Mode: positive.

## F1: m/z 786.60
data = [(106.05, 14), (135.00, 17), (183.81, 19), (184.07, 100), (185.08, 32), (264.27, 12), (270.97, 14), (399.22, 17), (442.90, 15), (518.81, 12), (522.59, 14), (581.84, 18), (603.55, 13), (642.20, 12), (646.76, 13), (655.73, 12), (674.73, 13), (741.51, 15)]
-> Composition C44H85NO8P+; not identified further. A better scan would help confirm this. It comes off at 480 s.

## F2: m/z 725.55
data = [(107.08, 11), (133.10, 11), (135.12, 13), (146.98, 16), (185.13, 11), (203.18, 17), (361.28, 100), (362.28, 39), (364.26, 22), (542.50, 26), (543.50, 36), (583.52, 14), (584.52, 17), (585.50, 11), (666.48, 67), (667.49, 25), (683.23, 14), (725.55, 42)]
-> Ion formula probably C40H79NaO7P+. This ion alone may not settle the call. (p = 0.74). It comes off at 561 s.

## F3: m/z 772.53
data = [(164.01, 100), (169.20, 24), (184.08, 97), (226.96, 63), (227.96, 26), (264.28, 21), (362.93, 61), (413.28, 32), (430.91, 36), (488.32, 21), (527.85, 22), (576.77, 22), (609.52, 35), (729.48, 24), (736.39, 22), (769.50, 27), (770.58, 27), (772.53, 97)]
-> Ion formula probably C43H76NNaO7P+. This ion alone may not settle the call. It comes off at 568 s.

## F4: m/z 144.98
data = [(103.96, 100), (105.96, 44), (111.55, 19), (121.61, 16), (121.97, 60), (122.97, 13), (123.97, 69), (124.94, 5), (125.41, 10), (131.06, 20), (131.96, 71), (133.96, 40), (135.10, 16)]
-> Likely inorganic or metal-containing ion. A better scan would help confirm this. (p = 0.72). It comes off at 718 s.

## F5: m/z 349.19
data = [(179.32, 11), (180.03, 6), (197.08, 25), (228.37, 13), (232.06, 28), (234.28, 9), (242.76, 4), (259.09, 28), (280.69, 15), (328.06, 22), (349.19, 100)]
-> Ion formula probably C18H23F2N4O+. A better scan would help confirm this. It comes off at 726 s.

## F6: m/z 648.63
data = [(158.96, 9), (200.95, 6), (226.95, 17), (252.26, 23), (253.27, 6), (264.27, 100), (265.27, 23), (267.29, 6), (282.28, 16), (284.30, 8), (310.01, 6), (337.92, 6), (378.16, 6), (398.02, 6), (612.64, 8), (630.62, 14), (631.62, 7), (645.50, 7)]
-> Composition C42H82NO3+; not identified further. A better scan would help confirm this. (p = 0.91). It comes off at 752 s.

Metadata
Source: Homo sapiens
Mass spectrometer: maXis
Preparation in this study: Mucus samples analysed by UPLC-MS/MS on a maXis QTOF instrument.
Study design: Mucus samples from cystic fibrosis patients (paired lung and sinus), non-CF sinusitis patients and healthy controls were profiled by LC-MS/MS. The design allows comparing sample site (lung vs sinus) within patients.
Material: lung mucus (sputum)
Study: CF sinusitis samples
